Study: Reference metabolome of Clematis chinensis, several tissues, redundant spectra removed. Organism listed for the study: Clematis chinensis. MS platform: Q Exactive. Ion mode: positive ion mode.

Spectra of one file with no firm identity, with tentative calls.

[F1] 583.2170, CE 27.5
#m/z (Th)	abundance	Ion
65.0394	0.27	C5H5+
93.0340	0.11	C6H5O+
110.0365	0.26	C6H6O2+•
111.0443	0.27	C6H7O2+
121.0285	0.17	C7H5O2+
125.0598	0.27	C7H9O2+
151.0390	0.38	C8H7O3+
153.0545	1.00	C8H9O3+
167.0703	0.12	C9H11O3+
247.0966	0.13	C14H15O4+
253.0857	0.12	C16H13O3+
325.1066	0.58	C19H17O5+
339.1222	0.28	C20H19O5+
357.1328	0.56	C20H21O6+
Result: Best ion formula, uncertain: C31H35O11+. Estimated probability 0.81.

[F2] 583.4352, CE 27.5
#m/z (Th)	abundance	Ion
67.0550	0.49	C5H7+
79.0548	0.45	C6H7+
81.0706	0.47	C6H9+
91.0547	0.44	C7H7+
93.0704	0.46	C7H9+
95.0861	0.40	C7H11+
105.0703	0.45	C8H9+
107.0856	0.26	C8H11+
119.0856	0.50	C9H11+
121.1012	0.31	C9H13+
131.0855	0.30	C10H11+
133.1011	0.29	C10H13+
145.1010	0.26	C11H13+
583.4335	1.00	C37H59O5+ precursor
Result: Best ion formula, uncertain: C37H59O5+.

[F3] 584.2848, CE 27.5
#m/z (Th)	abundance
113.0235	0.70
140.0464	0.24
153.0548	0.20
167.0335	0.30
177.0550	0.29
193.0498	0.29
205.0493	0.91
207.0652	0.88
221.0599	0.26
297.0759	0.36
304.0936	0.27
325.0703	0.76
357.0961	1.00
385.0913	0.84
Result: Candidate ion formulas, none certain: C32H42NO9+ 0.68. Under C32H42NO9+: main product ions: 385.0913 C20H17O8+, 357.0961 C19H17O7+, 325.0703 C18H13O6+, 297.0759 C17H13O5+, 221.0599 C15H9O2+, 207.0652 C11H11O4+, 205.0493 C11H9O4+, 193.0498 C10H9O4+, 177.0550 C10H9O3+, 167.0335 C8H7O4+, 153.0548 C8H9O3+, 113.0235 C5H5O3+.

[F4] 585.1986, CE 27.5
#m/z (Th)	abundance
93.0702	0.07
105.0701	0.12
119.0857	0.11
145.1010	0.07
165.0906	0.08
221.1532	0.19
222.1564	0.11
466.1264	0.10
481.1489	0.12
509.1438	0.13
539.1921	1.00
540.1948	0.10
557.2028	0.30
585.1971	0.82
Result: Precursor loses CO to 557.2028, CH2O2 to 539.1921. Candidate ion formulas, none certain: C30H33O12+ 0.51. Top candidate: [M+H]+ of C30H32O12. Under C30H33O12+: peaks explained: 557.2028 C29H33O11+, 539.1921 C29H31O10+, 509.1438 C27H25O10+, 481.1489 C26H25O9+, 221.1532 C14H21O2+, 165.0906 C10H13O2+, 145.1010 C11H13+, 119.0857 C9H11+, 105.0701 C8H9+, 93.0702 C7H9+.

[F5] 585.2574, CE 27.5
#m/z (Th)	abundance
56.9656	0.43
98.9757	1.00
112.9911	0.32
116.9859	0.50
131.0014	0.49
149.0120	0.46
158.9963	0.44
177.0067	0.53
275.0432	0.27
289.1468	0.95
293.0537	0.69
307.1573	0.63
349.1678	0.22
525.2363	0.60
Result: Precursor loses C2H4O2 to 525.2363.

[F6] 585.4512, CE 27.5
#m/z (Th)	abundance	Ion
54.9963	0.49
67.0551	1.00	C5H7+
70.8863	0.40
79.0549	0.79	C6H7+
93.0705	0.96	C7H9+
95.0862	0.78	C7H11+
282.8185	0.52
332.7918	0.49
404.3276	0.54	C26H44O3+•
496.1990	0.48
497.4786	0.49
505.3550	0.50
585.4539	0.58	C37H61O5+ precursor
Result: Best ion formula, uncertain: C37H61O5+. Estimated probability 0.70.

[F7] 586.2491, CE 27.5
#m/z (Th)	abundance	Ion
91.0546	0.10	C7H7+
93.0340	0.13	C6H5O+
103.0544	0.08	C8H7+
105.0700	0.09	C8H9+
106.0417	0.30	C7H6O+•
121.0649	0.38	C8H9O+
149.0596	0.51	C9H9O2+
153.0907	0.14	C9H13O2+
161.0594	0.12	C10H9O2+
177.0547	0.27	C10H9O3+
181.0858	0.24	C10H13O3+
191.0703	0.13	C11H11O3+
209.0806	1.00	C11H13O4+
227.1275	0.17	C12H19O4+
Result: [M+NH4]+ of C27H36O13; a weak lead is Citrusin B, COc1cc(C(O)C(CO)Oc2c(OC)cc(C=CCO)cc2OC)ccc1OC1OC(CO)C(O)C(O)C1O or something close to it. Estimated probability 0.52.
Ranked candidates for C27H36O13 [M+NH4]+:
Citrusin B, COc1cc(C(O)C(CO)Oc2c(OC)cc(C=CCO)cc2OC)ccc1OC1OC(CO)C(O)C(O)C1O (29%)
Guaiacylglycerol beta-sinapyl ether 7-O-glucoside, COc1cc(C(OC2OC(CO)C(O)C(O)C2O)C(CO)Oc2c(OC)cc(C=CCO)cc2OC)ccc1O (11%)
COc1cc(C(O)C(CO)Oc2c(OC)cc(C=CCOC3OC(CO)C(O)C(O)C3O)cc2OC)ccc1O (3%)
not listed (57%)

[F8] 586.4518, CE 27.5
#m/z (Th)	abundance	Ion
57.0707	0.33	C4H9+
71.0862	0.25	C5H11+
73.0655	0.07	C4H9O+
85.1018	0.21	C6H13+
87.0446	0.07	C4H7O2+
89.0602	1.00	C4H9O2+
99.1174	0.04
117.0911	0.06	C6H13O2+
133.0858	0.49	C6H13O3+
155.1797	0.04
177.1118	0.20	C8H17O4+
243.2321	0.07	C15H31O2+
569.4217	0.04
Result: [M+NH4]+ of C29H60O10; a weak lead is CCCCCCCCCCCOCCOCCOCCOCCOCCOCCOCCOCCOCCO or something close to it. Class: Organooxygen compounds. Estimated probability 0.62.
Ranked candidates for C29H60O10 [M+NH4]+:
CCCCCCCCCCCOCCOCCOCCOCCOCCOCCOCCOCCOCCO (62%)
not listed (38%)

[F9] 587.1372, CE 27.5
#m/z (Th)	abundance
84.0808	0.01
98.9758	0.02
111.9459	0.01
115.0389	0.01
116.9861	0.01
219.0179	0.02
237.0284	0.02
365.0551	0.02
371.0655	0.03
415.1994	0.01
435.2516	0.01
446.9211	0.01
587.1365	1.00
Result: Low-mass fragments fit 115.0389 C5H7O3+, 84.0808 C5H10N+.

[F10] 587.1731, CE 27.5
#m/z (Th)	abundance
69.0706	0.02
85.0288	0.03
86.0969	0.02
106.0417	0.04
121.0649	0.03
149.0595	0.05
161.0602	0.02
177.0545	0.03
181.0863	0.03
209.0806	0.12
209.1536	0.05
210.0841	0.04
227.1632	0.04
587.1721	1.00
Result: Low-mass fragments fit 121.0649 C8H9O+, 86.0969 C5H12N+, 85.0288 C4H5O2+, 69.0706 C5H9+.

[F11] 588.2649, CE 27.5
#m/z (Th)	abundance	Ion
91.0547	0.06	C7H7+
103.0545	0.07	C8H7+
105.0702	0.18	C8H9+
118.0416	0.05
131.0490	0.09	C9H7O+
133.0282	0.06	C8H5O2+
133.0646	0.17	C9H9O+
137.0594	0.09	C8H9O2+
150.0674	0.12	C9H10O2+•
163.0752	0.10	C10H11O2+
165.0910	0.13	C10H13O2+
167.0704	0.11	C9H11O3+
193.0858	0.55	C11H13O3+
211.0963	1.00	C11H15O4+
Result: [M+NH4]+ of C27H38O13; a weak lead is COc1cc(C(O)C(CO)Oc2c(OC)cc(CCCO)cc2OC)ccc1OC1OC(CO)C(O)C(O)C1O or something close to it. Class: Lignan glycosides. Estimated probability 0.52.

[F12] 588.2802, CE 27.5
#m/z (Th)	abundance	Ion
91.0548	0.15	C7H7+
131.0493	0.17	C9H7O+
137.0596	1.00	C8H9O2+
151.0751	0.30	C9H11O2+
161.0593	0.52	C10H9O2+
167.0705	0.17	C9H11O3+
175.0751	0.16	C11H11O2+
189.0909	0.27	C12H13O2+
207.1016	0.17	C12H15O3+
297.1140	0.15	C21H15NO+•
311.1274	0.18	C19H19O4+
329.1378	0.29	C19H21O5+
331.1526	0.16
355.1522	0.19
Result: Best ion formula, uncertain: C31H42NO10+. Estimated probability 0.77.

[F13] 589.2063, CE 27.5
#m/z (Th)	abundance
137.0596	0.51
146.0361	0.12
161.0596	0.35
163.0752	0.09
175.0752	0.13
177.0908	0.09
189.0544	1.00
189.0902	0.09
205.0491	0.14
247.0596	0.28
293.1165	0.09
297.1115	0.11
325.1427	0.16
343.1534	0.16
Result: Candidate ion formulas, none certain: C33H33O10+ 0.89. Top candidate: [M+H]+ of C33H32O10. Under C33H33O10+: fragments: 343.1534 C20H23O5+, 325.1427 C20H21O4+, 297.1115 C18H17O4+, 293.1165 C19H17O3+, 247.0596 C13H11O5+, 205.0491 C11H9O4+, 189.0544 C11H9O3+, 177.0908 C11H13O2+, 175.0752 C11H11O2+, 163.0752 C10H11O2+, 161.0596 C10H9O2+, 137.0596 C8H9O2+.

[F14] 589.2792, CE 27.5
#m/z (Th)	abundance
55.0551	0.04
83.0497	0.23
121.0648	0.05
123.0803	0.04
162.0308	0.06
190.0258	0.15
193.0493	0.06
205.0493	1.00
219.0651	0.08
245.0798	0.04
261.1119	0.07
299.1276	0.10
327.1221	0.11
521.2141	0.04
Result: Candidate ion formulas, none certain: C35H41O8+ 0.82; C28H46O11P+ 0.14. Under C35H41O8+: peaks explained: 327.1221 C19H19O5+, 299.1276 C18H19O4+, 261.1119 C15H17O4+, 219.0651 C12H11O4+, 205.0493 C11H9O4+, 193.0493 C10H9O4+, 121.0648 C8H9O+, 83.0497 C5H7O+.

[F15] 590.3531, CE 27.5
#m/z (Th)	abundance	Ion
60.0452	0.40
67.0550	0.29	C5H7+
69.0706	0.25	C5H9+
81.0705	0.91	C6H9+
93.0703	0.26	C7H9+
95.0859	0.67	C7H11+
106.0501	1.00
107.0858	0.42	C8H11+
109.1014	0.52	C8H13+
121.1012	0.34	C9H13+
123.1169	0.30	C9H15+
135.1168	0.21	C10H15+
149.1324	0.23	C11H17+
410.2898	0.34	C23H40NO5+ (loss of C6H12O6)
Result: Best ion formula, uncertain: C29H52NO11+. Estimated probability 0.59.

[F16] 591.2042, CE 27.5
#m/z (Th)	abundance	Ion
69.0883	0.03
185.0421	0.01
189.0519	0.18	C9H10NaO3+
201.0369	0.02	C6H10NaO6+
263.0889	0.01
367.1354	0.05	C16H24NaO8+
377.1195	0.02	C17H22NaO8+
381.1149	0.13	C16H22NaO9+
395.1306	0.06	C17H24NaO9+ (loss of C10H12O4)
396.1384	0.34	C17H25NaO9+•
397.1463	0.04	C17H26NaO9+ (loss of C10H10O4)
561.1920	0.05
591.2039	1.00	C27H36NaO13+ precursor
Result: Ion C27H36NaO13+, likely [M+Na]+ of C27H36O13; structure open. Estimated probability 0.76.

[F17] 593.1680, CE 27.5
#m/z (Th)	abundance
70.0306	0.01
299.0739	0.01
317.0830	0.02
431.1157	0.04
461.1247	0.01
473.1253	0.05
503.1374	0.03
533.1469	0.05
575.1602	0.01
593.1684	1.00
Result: Precursor loses C2H4O2 to 533.1469, C6H10O5 to 431.1157.

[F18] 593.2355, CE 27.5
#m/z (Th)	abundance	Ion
137.0600	0.01	C8H9O2+
159.0424	0.02	C8H8NaO2+
189.0520	0.01	C9H10NaO3+
215.0682	0.01	C11H12NaO3+
349.1062	0.01
352.1281	0.02	C19H21NaO5+•
364.1291	0.01	C20H21NaO5+•
382.1385	0.01	C20H23NaO6+•
383.1435	0.01
397.1629	0.02	C21H26NaO6+ (loss of C10H12O4)
563.2242	0.01	C30H36NaO9+ (loss of CH2O)
593.2348	1.00	C31H38NaO10+ precursor
Result: Best ion formula, uncertain: C31H38NaO10+. Estimated probability 0.51.

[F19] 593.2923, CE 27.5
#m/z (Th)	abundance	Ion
127.0371	0.01	C4H8NaO3+
275.0725	0.01
317.0840	0.01	C11H18NaO9+
333.0786	0.01	C11H18NaO10+
335.0948	0.01	C11H20NaO10+
456.1981	0.01
461.2525	0.01	C24H38NaO7+ (loss of C5H8O4)
593.2920	1.00	C29H46NaO11+ precursor
Result: Best ion formula, uncertain: C29H46NaO11+. Estimated probability 0.83.

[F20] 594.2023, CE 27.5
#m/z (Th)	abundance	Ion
81.0340	0.05	C5H5O+
85.0289	0.03
97.0288	0.03
115.0391	0.04
121.0285	1.00	C7H5O2+
139.0388	0.11	C7H7O3+
265.0706	0.08	C13H13O6+
283.0808	0.11	C13H15O7+
445.1328	0.03
Result: Best ion formula, uncertain: C24H36NO16+. Estimated probability 0.79.

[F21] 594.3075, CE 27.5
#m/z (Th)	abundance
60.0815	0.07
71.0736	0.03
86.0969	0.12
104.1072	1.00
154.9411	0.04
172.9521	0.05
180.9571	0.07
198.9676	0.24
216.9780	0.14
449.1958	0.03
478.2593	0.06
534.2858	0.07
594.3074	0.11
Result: Low-mass fragments fit 104.1072 C5H14NO+, 86.0969 C5H12N+, 60.0815 C3H10N+. Candidate ion formulas, none certain: C29H49NNaO8S+ 0.21.

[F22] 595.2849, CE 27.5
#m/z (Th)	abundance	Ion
57.0707	0.19	C4H9+
71.0861	0.09	C5H11+
81.0704	0.08	C6H9+
85.1019	0.08	C6H13+
95.0860	0.05	C7H11+
176.9928	0.07	C3H7NaO5P+
203.0521	0.09	C6H12NaO6+
265.0086	0.18	C6H11NaO8P+
283.0183	0.37	C6H13NaO9P+
313.2733	0.27	C19H37O3+
415.2209	0.45	C19H37NaO6P+ (loss of C6H12O6)
433.2334	0.07	C19H39NaO7P+ (loss of C6H10O5)
577.2764	0.06	C25H47NaO11P+ (loss of H2O)
595.2846	1.00	C25H49NaO12P+ precursor
Result: Probably LPI 16:0, C25H49O12P, as [M+Na]+. Estimated probability 0.80.

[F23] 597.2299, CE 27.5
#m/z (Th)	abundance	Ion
167.0701	0.02	C9H11O3+
173.0599	0.02	C11H9O2+
175.0364	0.11	C8H8NaO3+
188.0450	0.01	C9H9NaO3+•
190.0627	0.01	C11H10O3+•
202.0607	0.01
204.0756	0.02	C10H13NaO3+•
205.0856	0.04	C12H13O3+
217.0848	0.03	C11H14NaO3+
219.0632	0.02	C10H12NaO4+
235.0963	0.01	C13H15O4+
385.1249	0.04	C19H22NaO7+
399.1400	0.05	C20H24NaO7+ (loss of C10H14O4)
597.2299	1.00	C30H38NaO11+ precursor
Result: Best ion formula, uncertain: C30H38NaO11+. Estimated probability 0.61.

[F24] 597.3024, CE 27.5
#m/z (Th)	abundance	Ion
55.0550	0.16	C4H7+
67.0549	0.39	C5H7+
69.0706	0.19	C5H9+
79.0547	0.12	C6H7+
81.0704	0.38	C6H9+
91.0547	0.11	C7H7+
93.0704	0.14	C7H9+
95.0859	0.24	C7H11+
98.9846	0.24	H4O4P+
107.0857	0.09	C8H11+
109.1015	0.11	C8H13+
121.1015	0.11	C9H13+
301.2018	0.13	C16H29O5+
337.2732	1.00	C21H37O3+
Result: Tentatively the lipid LPI 18:2 (C27H49O12P, [M+H]+). Estimated probability 0.58.

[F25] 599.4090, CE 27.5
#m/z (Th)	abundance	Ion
81.0705	0.14	C6H9+
93.0703	0.21	C7H9+
95.0859	0.15	C7H11+
105.0701	0.21	C8H9+
119.0856	0.26	C9H11+
121.1012	0.17	C9H13+
145.1012	0.15	C11H13+
147.0803	0.22	C10H11O+
157.1010	0.17	C12H13+
165.0909	0.47	C10H13O2+
203.1428	0.17	C14H19O+
221.1532	1.00	C14H21O2+
247.1693	0.15	C16H23O2+
599.4084	0.52	C40H55O4+ precursor
Result: Best ion formula, uncertain: C40H55O4+. Estimated probability 0.81.

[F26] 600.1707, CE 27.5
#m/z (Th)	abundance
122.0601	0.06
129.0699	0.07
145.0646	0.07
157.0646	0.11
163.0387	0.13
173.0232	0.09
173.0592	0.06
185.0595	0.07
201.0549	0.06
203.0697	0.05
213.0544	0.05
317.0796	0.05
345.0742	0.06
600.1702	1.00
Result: Low-mass fragments fit 129.0699 C10H9+, 122.0601 C7H8NO+. Candidate ion formulas, none certain: C27H31NNaO13+ 0.12.

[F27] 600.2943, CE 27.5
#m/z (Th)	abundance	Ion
58.9958	0.18	C2H3S+
76.0222	0.70	C2H6NS+
81.0705	0.11	C6H9+
84.0449	0.15	C4H6NO+
93.0703	0.08	C7H9+
105.0701	0.09	C8H9+
116.0167	0.21	C4H6NOS+
144.0112	0.12	C5H6NO2S+
162.0218	0.44	C5H8NO3S+
179.0482	1.00	C5H11N2O3S+
233.0586	0.12
275.2003	0.33	C18H27O2+
293.2105	0.23	C18H29O3+
308.0905	0.28	C10H18N3O6S+
Result: Best ion formula, uncertain: C28H46N3O9S+. Class: Carboxylic acids and derivatives. Estimated probability 0.86.

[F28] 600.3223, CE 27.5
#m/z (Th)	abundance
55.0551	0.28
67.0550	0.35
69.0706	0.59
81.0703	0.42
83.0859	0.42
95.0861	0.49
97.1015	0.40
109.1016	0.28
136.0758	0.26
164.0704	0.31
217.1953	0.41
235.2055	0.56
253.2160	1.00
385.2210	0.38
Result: Candidate ion formulas, none certain: C26H50NO14+ 0.60. Top candidate: [M+NH4]+ of C26H46O14. Under C26H50NO14+: peaks explained: 253.2160 C16H29O2+, 235.2055 C16H27O+, 217.1953 C16H25+, 164.0704 C9H10NO2+, 109.1016 C8H13+, 97.1015 C7H13+, 95.0861 C7H11+, 83.0859 C6H11+, 81.0703 C6H9+, 69.0706 C5H9+, 67.0550 C5H7+, 55.0551 C4H7+.

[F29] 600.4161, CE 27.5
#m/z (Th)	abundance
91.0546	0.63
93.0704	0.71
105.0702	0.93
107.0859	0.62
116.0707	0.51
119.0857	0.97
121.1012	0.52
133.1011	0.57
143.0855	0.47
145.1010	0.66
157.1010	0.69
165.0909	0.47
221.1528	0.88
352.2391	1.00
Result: Low-mass fragments fit 157.1010 C12H13+, 145.1010 C11H13+, 143.0855 C11H11+, 133.1011 C10H13+, 121.1012 C9H13+, 119.0857 C9H11+, 116.0707 C5H10NO2+, 107.0859 C8H11+, 105.0702 C8H9+, 93.0704 C7H9+, 91.0546 C7H7+.
